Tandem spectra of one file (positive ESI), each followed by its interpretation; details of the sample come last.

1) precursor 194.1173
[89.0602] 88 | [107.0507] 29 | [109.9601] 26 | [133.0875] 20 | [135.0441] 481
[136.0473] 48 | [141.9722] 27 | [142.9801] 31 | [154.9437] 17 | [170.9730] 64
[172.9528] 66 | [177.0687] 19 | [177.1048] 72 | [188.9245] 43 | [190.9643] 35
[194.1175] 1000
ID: Ion formula C11H16NO2+; adduct and structure open. This scan alone may not settle the call. Estimated probability 0.97. RT 87 s.
Peak formulas, by exact mass: m/z 135.0441 C8H7O2+ | m/z 194.1175 precursor

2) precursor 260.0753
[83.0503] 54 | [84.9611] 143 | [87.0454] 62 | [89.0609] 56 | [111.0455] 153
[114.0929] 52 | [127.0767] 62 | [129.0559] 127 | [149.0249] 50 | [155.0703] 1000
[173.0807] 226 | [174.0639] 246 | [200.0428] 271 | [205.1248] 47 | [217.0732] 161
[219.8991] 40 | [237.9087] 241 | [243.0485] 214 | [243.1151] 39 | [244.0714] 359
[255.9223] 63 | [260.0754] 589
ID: Ion C9H11N5NaO3+, likely [M+Na]+ of C9H11N5O3; structure open. This scan alone may not settle the call. Estimated probability 0.71. RT 89 s.
Peak formulas, by exact mass: m/z 83.0503 C5H7O+ | m/z 89.0609 C4H9O2+ | m/z 129.0559 C6H9O3+ | m/z 173.0807 C7H10N4Na+ | m/z 174.0639 C7H9N3NaO+ | m/z 200.0428 C8H7N3NaO2+ | m/z 243.0485 C9H8N4NaO3+ | m/z 260.0754 precursor

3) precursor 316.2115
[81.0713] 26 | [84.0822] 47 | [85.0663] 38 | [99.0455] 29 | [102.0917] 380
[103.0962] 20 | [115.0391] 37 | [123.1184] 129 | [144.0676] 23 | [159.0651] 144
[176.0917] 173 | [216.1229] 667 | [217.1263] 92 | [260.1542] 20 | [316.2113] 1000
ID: Tentatively COC(=O)CCC(=O)OCCN1C(C)(C)CC(O)CC1(C)C (C16H29NO5, [M+H]+). Estimated probability 0.64. RT 87 s.
Structure candidates for C16H29NO5 [M+H]+, most likely first: COC(=O)CCC(=O)OCCN1C(C)(C)CC(O)CC1(C)C 64% | C=C(CC(=O)OC)OOCCN1C(C)(C)CC(O)CC1(C)C 6% | COC(=O)CCC(=O)OCCN1C(C)(C)CCC(O)C1(C)C 3% | other 27%
Peak formulas, by exact mass: m/z 102.0917 C5H12NO+ | m/z 115.0391 C5H7O3+ | m/z 159.0651 C7H11O4+ | m/z 176.0917 C7H14NO4+ | m/z 216.1229 C10H18NO4+ | m/z 316.2113 precursor

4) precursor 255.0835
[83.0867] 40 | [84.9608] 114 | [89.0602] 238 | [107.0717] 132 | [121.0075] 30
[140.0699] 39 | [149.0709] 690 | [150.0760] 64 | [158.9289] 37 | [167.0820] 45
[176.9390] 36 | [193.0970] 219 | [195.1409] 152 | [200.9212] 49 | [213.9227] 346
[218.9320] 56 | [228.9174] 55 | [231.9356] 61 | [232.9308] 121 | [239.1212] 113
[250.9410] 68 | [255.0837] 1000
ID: Ion formula probably C10H16NaO6+. This ion alone may not settle the call. Some main peaks are unassigned, so the spectrum may be mixed. RT 88 s.

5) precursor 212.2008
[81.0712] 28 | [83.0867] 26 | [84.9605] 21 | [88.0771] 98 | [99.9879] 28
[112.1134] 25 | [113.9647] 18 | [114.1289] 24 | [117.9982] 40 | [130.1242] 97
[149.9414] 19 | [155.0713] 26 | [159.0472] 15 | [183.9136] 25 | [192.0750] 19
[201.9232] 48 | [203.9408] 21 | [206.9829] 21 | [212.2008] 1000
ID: Ion formula C13H26NO+; adduct and structure open. This scan alone may not settle the call. RT 92 s.

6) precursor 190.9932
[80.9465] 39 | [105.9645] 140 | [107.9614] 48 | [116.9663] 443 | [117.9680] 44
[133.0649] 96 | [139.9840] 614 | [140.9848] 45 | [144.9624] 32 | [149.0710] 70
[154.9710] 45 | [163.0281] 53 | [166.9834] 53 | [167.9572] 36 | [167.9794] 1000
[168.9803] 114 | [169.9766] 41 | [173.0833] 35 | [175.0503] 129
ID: Reads as inorganic or metal-containing ion. Estimated probability 0.80. RT 93 s.

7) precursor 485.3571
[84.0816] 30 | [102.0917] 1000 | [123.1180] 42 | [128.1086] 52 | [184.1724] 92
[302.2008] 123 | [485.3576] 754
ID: [M+H]+ of C26H48N2O6, probably CC1(C)CC(OC(=O)CCC(=O)OC2CC(C)(C)N(CCO)C(C)(C)C2)CC(C)(C)N1CCO. Estimated probability 0.72. RT 90 s.
Structure candidates for C26H48N2O6 [M+H]+, most likely first: CC1(C)CC(OC(=O)CCC(=O)OC2CC(C)(C)N(CCO)C(C)(C)C2)CC(C)(C)N1CCO 72% | CCON1C(C)(C)CC(OC(=O)CCC(=O)OC2CC(C)(C)N(OCC)C(C)(C)C2)CC1(C)C 4% | other 24%
Peak formulas, by exact mass: m/z 102.0917 C5H12NO+ | m/z 123.1180 C9H15+ | m/z 485.3576 precursor

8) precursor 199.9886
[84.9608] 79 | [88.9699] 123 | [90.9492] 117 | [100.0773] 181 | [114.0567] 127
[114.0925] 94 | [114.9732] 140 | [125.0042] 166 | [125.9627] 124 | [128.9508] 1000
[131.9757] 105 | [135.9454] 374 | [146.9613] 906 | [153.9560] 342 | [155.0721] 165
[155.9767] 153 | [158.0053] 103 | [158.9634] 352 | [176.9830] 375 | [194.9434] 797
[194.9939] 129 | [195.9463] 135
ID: Reads as inorganic or metal-containing ion. Estimated probability 0.80. RT 92 s.

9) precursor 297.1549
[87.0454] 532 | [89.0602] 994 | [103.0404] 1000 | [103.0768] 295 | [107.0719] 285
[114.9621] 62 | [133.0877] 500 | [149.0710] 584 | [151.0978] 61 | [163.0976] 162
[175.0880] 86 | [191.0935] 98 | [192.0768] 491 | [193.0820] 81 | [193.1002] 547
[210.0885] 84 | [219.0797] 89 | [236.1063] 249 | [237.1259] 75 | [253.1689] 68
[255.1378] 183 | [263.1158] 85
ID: Ion formula probably C12H25O8+. This scan alone may not settle the call. RT 89 s.

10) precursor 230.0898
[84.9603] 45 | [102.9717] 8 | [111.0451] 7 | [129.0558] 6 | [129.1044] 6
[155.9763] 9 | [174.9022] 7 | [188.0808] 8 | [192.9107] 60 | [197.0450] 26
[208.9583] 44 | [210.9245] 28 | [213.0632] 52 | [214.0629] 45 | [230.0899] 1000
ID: Ion formula C10H13N3NaO2+; adduct and structure open. This ion alone may not settle the call. RT 87 s.

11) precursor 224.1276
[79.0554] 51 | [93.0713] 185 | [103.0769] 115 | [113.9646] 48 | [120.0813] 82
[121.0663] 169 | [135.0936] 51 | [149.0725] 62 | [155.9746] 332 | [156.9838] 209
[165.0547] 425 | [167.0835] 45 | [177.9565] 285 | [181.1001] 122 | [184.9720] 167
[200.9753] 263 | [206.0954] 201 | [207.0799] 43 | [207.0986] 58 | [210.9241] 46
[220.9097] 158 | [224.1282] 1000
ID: Ion formula probably C12H18NO3+. This scan alone may not settle the call. RT 88 s.

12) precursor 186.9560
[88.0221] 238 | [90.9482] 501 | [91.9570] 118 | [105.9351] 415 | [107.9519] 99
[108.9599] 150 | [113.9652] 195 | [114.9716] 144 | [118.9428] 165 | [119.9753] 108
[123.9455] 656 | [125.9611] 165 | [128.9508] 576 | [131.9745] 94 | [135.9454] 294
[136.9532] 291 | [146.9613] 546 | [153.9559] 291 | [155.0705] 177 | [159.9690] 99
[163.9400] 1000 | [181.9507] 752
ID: Reads as inorganic or metal-containing ion. Estimated probability 0.80. RT 92 s.

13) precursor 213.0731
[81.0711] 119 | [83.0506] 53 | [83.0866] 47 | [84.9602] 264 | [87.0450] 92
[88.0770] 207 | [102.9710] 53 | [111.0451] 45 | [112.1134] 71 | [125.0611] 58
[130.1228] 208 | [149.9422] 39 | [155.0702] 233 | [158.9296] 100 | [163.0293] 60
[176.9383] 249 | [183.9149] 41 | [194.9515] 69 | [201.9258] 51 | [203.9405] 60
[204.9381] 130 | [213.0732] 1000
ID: Ion formula probably C8H14NaO5+. This scan alone may not settle the call. RT 85 s.

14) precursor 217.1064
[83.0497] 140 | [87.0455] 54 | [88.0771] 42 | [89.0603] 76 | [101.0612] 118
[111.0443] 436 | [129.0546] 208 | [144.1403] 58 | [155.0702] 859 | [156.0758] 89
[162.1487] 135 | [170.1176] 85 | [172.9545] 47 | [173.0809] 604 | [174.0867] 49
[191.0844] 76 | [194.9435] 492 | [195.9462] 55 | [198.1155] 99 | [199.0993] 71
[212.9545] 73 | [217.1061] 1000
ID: [M+H]+ of C10H16O5, probably Lactone G (AA-DEG), O=C1CCCCC(=O)OCCOCCO1. This scan alone may not settle the call. Estimated probability 0.70. RT 93 s.
Structure candidates for C10H16O5 [M+H]+, most likely first: Lactone G (AA-DEG), O=C1CCCCC(=O)OCCOCCO1 70% | other 30%
Peak formulas, by exact mass: m/z 83.0497 C5H7O+ | m/z 89.0603 C4H9O2+ | m/z 111.0443 C6H7O2+ | m/z 129.0546 C6H9O3+ | m/z 173.0809 C8H13O4+ | m/z 217.1061 precursor

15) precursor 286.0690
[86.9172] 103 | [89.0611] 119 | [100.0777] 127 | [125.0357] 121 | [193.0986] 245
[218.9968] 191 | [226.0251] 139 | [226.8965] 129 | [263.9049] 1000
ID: Reads as inorganic or metal-containing ion. This scan alone may not settle the call. Estimated probability 0.78. RT 85 s.

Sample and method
Species: Homo sapiens
Mass spectrometer: Q Exactive
Preparation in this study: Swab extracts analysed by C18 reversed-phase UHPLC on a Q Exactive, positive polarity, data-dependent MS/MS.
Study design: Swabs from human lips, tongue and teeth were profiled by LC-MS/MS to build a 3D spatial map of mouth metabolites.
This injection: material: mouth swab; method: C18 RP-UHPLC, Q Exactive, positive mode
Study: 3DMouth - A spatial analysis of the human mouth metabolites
Tags: Human, Swab, Mouth, Teeth
Accession: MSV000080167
